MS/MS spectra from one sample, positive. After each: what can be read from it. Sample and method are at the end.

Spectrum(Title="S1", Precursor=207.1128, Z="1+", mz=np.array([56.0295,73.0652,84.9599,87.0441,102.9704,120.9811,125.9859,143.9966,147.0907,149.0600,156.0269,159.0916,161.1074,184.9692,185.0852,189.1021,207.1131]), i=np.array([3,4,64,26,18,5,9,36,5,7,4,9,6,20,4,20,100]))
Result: Likely formula C11H14N2O2 ([M+H]+, ion C11H15N2O2+). Elutes at 2.2 min.

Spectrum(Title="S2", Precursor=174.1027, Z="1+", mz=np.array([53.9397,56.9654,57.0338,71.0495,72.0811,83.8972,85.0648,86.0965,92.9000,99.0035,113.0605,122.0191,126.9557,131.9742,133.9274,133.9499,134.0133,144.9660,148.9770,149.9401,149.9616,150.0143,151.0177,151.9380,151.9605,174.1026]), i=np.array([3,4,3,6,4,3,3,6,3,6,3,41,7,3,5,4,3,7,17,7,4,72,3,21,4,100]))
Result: Small ions: 86.0965 C5H12N+. Elutes at 1.7 min.

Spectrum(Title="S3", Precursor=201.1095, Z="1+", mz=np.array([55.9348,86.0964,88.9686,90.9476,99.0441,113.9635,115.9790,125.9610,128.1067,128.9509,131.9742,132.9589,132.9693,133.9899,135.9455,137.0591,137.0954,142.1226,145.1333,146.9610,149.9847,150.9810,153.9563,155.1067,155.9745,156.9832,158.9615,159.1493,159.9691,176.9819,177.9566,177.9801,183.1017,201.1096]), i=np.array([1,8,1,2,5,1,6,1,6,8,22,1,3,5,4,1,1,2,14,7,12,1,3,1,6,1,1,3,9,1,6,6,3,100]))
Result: Reads as inorganic or metal-containing ion. Confidence 0.80. Elutes at 1.2 min.

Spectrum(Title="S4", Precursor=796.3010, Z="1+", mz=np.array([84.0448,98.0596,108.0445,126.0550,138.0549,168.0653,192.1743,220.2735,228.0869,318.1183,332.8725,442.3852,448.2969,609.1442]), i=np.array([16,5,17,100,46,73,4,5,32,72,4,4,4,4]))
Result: Small ions: 126.0550 C6H8NO2+, 108.0445 C6H6NO+, 84.0448 C4H6NO+. Commonly read as 84.0448 (glutamate or glutamine fragment), though other structures fit. Elutes at 2.1 min.

Spectrum(Title="S5", Precursor=314.2169, Z="1+", mz=np.array([59.0497,87.0439,89.0597,103.0755,133.0858,134.0899,141.8643,147.1015,149.0602,173.1985,177.1123,183.8648,191.1276,205.0399,297.1904]), i=np.array([34,8,100,37,49,7,8,16,47,6,13,6,10,6,83]), assignment=["C3H7O+","C4H7O2+","C4H9O2+","C5H11O2+ (piece *CCOCCOC)","C6H13O3+","","","C7H15O3+ (piece *CCOCCOCCOC)","C9H9O2+","","","","","","C13H29O7+"])
Result: [M+NH4]+ of C13H28O7, probably hexaethylene glycol monomethyl ether, COCCOCCOCCOCCOCCOCCO. Class: Organooxygen compounds. Confidence 0.71. Elutes at 2.1 min.
Ranked candidates for C13H28O7 [M+NH4]+: hexaethylene glycol monomethyl ether, COCCOCCOCCOCCOCCOCCO, p=71%; not listed, p=29%

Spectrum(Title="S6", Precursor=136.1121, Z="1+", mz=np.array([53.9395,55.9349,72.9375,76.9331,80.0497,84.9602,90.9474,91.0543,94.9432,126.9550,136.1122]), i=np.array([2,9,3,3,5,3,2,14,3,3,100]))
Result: Ion formula C9H14N+; adduct and structure open. Elutes at 1.8 min.

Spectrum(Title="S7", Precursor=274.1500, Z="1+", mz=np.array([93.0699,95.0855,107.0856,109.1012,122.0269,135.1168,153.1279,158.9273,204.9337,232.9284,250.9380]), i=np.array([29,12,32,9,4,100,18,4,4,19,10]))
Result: No annotation. Elutes at 1.8 min.

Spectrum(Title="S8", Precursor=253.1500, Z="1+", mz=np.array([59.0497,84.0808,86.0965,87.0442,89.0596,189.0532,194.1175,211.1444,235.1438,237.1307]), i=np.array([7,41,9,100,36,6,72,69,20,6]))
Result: Small ions: 86.0965 C5H12N+, 84.0808 C5H10N+. Commonly read as 84.0808 (lysine or pipecolate immonium), though other structures fit. Elutes at 1.9 min.

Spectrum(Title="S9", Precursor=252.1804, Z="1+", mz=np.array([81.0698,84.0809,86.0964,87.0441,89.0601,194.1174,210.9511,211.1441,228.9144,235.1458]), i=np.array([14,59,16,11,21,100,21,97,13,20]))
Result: Ion formula C11H26NO5+; adduct and structure open. A better scan would help confirm this. Much of the strong signal is not assigned to this ion. Elutes at 1.9 min.

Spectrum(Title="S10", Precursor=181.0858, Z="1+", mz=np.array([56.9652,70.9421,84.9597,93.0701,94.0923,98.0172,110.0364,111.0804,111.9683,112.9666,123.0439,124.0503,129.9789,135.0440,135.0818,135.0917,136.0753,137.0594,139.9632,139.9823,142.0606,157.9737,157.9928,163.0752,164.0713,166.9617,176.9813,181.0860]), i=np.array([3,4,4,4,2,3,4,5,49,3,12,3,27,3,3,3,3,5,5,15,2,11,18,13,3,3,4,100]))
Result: Ion formula C10H13O3+; adduct and structure open. This ion alone may not settle the call. Elutes at 1.9 min.

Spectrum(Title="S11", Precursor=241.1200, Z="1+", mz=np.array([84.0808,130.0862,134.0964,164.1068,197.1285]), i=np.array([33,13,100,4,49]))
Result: Small ions: 134.0964 C9H12N+, 84.0808 C5H10N+. Commonly read as 84.0808 (lysine or pipecolate immonium), though other structures fit. Elutes at 1.2 min.

Spectrum(Title="S12", Precursor=197.1284, Z="1+", mz=np.array([80.0496,84.0809,86.0964,136.1122,144.9663,153.1387,174.9851,197.1289]), i=np.array([18,6,26,100,4,21,10,6]), assignment=["C5H6N+","C5H10N+","C5H12N+","C9H14N+","","C9H17N2+","","C10H17N2O2+ (precursor)"])
Result: Best ion formula, uncertain: C10H17N2O2+. Confidence 0.71. Elutes at 1.8 min.

Spectrum(Title="S13", Precursor=297.1907, Z="1+", mz=np.array([59.0496,60.0461,87.0445,89.0597,103.0753,133.0861,147.1011,232.9268,250.9389]), i=np.array([43,7,9,100,34,13,7,17,10]), assignment=["C3H7O+","","C4H7O2+","C4H9O2+","C5H11O2+","C6H13O3+","C7H15O3+","",""])
Result: Tentatively hexaethylene glycol monomethyl ether, COCCOCCOCCOCCOCCOCCO (C13H28O7, [M+H]+). Class: Organooxygen compounds. Confidence 0.68. Elutes at 2.1 min.
Ranked candidates for C13H28O7 [M+H]+: hexaethylene glycol monomethyl ether, COCCOCCOCCOCCOCCOCCO, p=68%; not listed, p=32%

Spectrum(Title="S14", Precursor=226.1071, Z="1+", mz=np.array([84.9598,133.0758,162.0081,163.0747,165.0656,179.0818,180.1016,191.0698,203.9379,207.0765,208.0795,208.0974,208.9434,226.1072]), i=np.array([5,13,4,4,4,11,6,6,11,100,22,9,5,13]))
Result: Ion formula C11H16NO4+; adduct and structure open. A better scan would help confirm this. Much of the strong signal is not assigned to this ion. Elutes at 1.3 min.

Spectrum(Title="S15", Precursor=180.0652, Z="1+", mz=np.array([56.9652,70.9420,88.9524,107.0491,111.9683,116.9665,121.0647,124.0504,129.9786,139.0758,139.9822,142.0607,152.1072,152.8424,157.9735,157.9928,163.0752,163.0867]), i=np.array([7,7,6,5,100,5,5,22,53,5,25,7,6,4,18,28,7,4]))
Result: Best ion formula, uncertain: C9H10NO3+. Much of the strong signal is not assigned to this ion. Elutes at 1.1 min.

Spectrum(Title="S16", Precursor=211.1100, Z="1+", mz=np.array([52.9159,56.9653,65.9269,68.0500,71.1013,84.9597,86.0962,104.9156,105.0335,112.0757,147.0922,149.0598,151.0860,165.0546,165.1024,186.9658,187.9165,188.9235,193.0979,193.1339,193.9296,198.0235,211.1078]), i=np.array([5,11,6,7,6,9,8,7,78,48,8,100,8,33,9,9,10,7,71,31,14,7,47]), assignment=["","","","C4H6N+","","","C5H12N+","","C7H5O+","C6H10NO+","C9H11N2+","C9H9O2+","C8H11N2O+","C9H9O3+","C9H13N2O+","","","","C10H13N2O2+","","","","C10H15N2O3+ (precursor)"])
Result: Best ion formula, uncertain: C10H15N2O3+. Confidence 0.85. Elutes at 1.2 min.

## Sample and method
Organism or sample type: Homo sapiens
MS platform: Q Exactive
Preparation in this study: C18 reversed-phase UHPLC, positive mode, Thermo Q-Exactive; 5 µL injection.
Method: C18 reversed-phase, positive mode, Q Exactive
Time: 19:00
Study: SEED - - part 1 Jan 2018
Accession: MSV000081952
